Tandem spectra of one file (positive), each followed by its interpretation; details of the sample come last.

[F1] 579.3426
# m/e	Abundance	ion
69.069	2
83.085	3
120.044	100	C7H6NO+
121.048	8
153.127	27	C10H17O+
154.131	3
290.175	42	C17H24NO3+
291.179	7
Assignment: Tentative composition C34H47N2O6+. Retention 741 s.

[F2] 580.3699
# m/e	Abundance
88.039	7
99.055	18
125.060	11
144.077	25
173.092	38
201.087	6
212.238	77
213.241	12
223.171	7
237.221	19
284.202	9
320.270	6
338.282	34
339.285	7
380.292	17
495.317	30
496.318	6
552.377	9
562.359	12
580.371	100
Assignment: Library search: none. Formula: undetermined. Mass differences fit H2O to 562.359. Low-mass fragments fit 173.092 C7H13N2O3+, 125.060 C7H9O2+, 99.055 C4H7N2O+, 88.039 C3H6NO2+. Retention 701 s.

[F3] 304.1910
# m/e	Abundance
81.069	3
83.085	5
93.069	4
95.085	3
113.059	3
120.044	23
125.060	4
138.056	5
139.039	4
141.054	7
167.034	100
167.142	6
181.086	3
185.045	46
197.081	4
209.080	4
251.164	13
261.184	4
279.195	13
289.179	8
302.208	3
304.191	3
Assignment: Tentative composition C18H26NO3+. This spectrum alone may not be enough to confirm it. Some main peaks are unassigned, so the spectrum may be mixed. Retention 732 s.

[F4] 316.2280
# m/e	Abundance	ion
144.081	4	C10H10N+
173.084	48	C11H11NO+•
176.071	12	C10H10NO2+
186.092	11	C12H12NO+
200.107	11	C13H14NO+
314.211	6
316.228	100	C20H30NO2+ precursor
Assignment: Ion C20H30NO2+, likely [M+H]+ of C20H29NO2; structure open. Retention 737 s.

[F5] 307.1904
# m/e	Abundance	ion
83.085	4
95.085	3
111.008	4	C5H3O3+
113.059	4
125.059	5	C7H9O2+
139.038	3
141.054	9	C7H9O3+
151.075	4
167.034	100	C8H7O4+
167.143	5	C11H19O+
168.038	9
181.086	5	C10H13O3+
185.045	45
192.103	4
197.081	4	C10H13O4+
209.080	4
251.165	9
261.185	4	C17H25O2+ (CH2O2 lost)
276.196	11
279.197	10
289.180	10	C18H25O3+ (H2O lost)
307.190	98	C18H27O4+ precursor
Assignment: Ion C18H27O4+, likely [M+H]+ of C18H26O4; structure open. Retention 728 s.
Structure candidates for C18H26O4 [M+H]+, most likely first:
1-(2-hydroxy-5-propanoylfuran-3-yl)-2-methyldec-2-en-1-one, CCCCCCCC=C(C)C(=O)c1cc(C(=O)CC)oc1O 0.20
Iso-malleicyprol, CCCCCCCC=C(C)C(=O)c1cc(C2(O)CC2)oc1O 0.17
none of these 0.63

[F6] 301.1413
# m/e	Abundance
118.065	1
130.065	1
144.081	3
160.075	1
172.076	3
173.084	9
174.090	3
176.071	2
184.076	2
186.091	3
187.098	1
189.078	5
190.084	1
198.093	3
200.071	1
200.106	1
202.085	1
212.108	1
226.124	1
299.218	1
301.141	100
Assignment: Probably not a sample metabolite as such: calcium adduct ion, CaC10H26N2O4Na+. Retention 751 s.

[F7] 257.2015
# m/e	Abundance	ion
158.085	7	C10H10N2+•
171.092	10	C11H11N2+ (C6H14 lost)
172.100	18	C11H12N2+•
173.084	3
173.106	5
185.107	7	C12H13N2+ (C5H12 lost)
257.201	100	C17H25N2+ precursor
Assignment: Ion C17H25N2+, likely [M+H]+ of C17H24N2; structure open. Retention 751 s.

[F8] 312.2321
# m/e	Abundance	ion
130.065	1
144.081	5	C10H10N+
145.087	1
172.076	3	C11H10NO+
173.084	37	C11H11NO+•
174.088	8
184.076	6	C12H10NO+
185.081	1
186.091	8	C12H12NO+
187.098	3
198.091	6	C13H12NO+
199.098	2
200.107	3	C13H14NO+
212.107	2	C14H14NO+
213.114	1
214.122	1
312.233	100	C21H30NO+ precursor
Assignment: Tentatively CCCCCCCCC=CCc1[nH]c2ccccc2c(=O)c1C or a related isomer (C21H29NO, [M+H]+). Retention 754 s.
Structure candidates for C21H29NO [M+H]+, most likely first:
CCCCCCCCC=CCc1[nH]c2ccccc2c(=O)c1C 0.56
CCCCCCCC=CCCc1cc(=O)c2ccccc2n1C (in silico) 0.04
none of these 0.40

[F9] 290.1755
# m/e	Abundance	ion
92.049	8	C6H6N+
120.045	100	C7H6NO+
121.046	4
135.117	6	C10H15+
138.055	21	C7H8NO2+
174.089	8
175.092	9
287.220	5
288.224	75
Assignment: Tentative composition C17H24NO3+. Retention 702 s.

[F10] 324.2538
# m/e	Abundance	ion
110.059	3
120.081	8	C8H10N+
124.076	6	C7H10NO+
137.083	5
138.091	20	C8H12NO+
150.092	6	C9H12NO+
151.099	6
204.174	23	C14H22N+
208.133	4
236.201	100	C15H26NO+ (C4H8O2 lost)
237.204	15
260.202	7
292.227	72	C18H30NO2+ (CH4O lost)
293.230	14
324.254	32	C19H34NO3+ precursor
Assignment: Tentative composition C19H34NO3+. Retention 758 s.

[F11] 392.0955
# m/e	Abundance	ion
261.061	10
272.053	100	C18H10NS+
273.056	19
288.046	3
300.048	31	C19H10NOS+ (C3H8O3 lost)
301.051	7
317.050	37	C19H11NO2S+•
318.054	9
360.069	23	C21H14NO3S+ (CH4O lost)
361.072	4
378.080	17	C21H16NO4S+ (CH2 lost)
379.081	3
392.095	96	C22H18NO4S+ precursor
Assignment: Tentative composition C22H18NO4S+. Retention 722 s.
Structure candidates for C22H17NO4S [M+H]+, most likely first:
COC(=O)C(C(=O)OC)c1cc2ccccc2cc1-c1nc2ccccc2s1 0.09
dimethyl 1-dibenzothiophen-3-ylazepine-2,3-dicarboxylate, COC(=O)C1=C(C(=O)OC)N(c2ccc3c(c2)sc2ccccc23)C=CC=C1 0.08
none of these 0.83

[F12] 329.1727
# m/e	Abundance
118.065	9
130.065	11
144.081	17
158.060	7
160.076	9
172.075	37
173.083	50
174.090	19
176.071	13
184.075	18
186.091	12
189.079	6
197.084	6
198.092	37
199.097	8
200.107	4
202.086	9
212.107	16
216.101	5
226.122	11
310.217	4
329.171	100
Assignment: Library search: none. Formula: undetermined. Low-mass fragments fit 144.081 C10H10N+, 130.065 C9H8N+, 118.065 C8H8N+. Retention 743 s.

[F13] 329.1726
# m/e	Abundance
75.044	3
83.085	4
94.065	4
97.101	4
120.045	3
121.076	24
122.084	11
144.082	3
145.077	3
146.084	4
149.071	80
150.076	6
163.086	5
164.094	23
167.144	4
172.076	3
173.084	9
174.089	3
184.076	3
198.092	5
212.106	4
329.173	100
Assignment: Composition C18H26NaO4+; not identified further. This ion alone may not settle the call. Retention 770 s.

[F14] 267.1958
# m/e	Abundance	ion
69.069	3
81.070	3
83.085	7	C6H11+
85.028	6	C4H5O2+
95.086	3
97.101	4
167.143	100	C11H19O+
168.147	11
267.195	12	C16H27O3+ precursor
Assignment: Ion C16H27O3+, likely [M+H]+ of C16H26O3; structure open. Retention 724 s.

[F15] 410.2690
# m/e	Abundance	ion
92.049	1
120.044	42	C7H6NO+
121.047	3
125.059	2
132.081	2	C9H10N+
167.143	3	C11H19O+
223.168	1
240.138	1
268.134	2
269.140	1
276.159	2
285.136	1
323.173	2
324.162	4
325.168	7	C20H23NO3+•
326.171	2
353.259	3
354.243	4	C23H32NO2+ (C3H4O lost)
392.153	5
392.258	3	C26H34NO2+ (H2O lost)
393.156	1
410.269	100	C26H36NO3+ precursor
Assignment: Tentative composition C26H36NO3+. Retention 722 s.

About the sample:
Organism: Burkholderia thailandensis
Acquired on: impact II
Material: bacterial culture extract
Tags: microbeMAAST, Burkholderia, Virbrio
Repository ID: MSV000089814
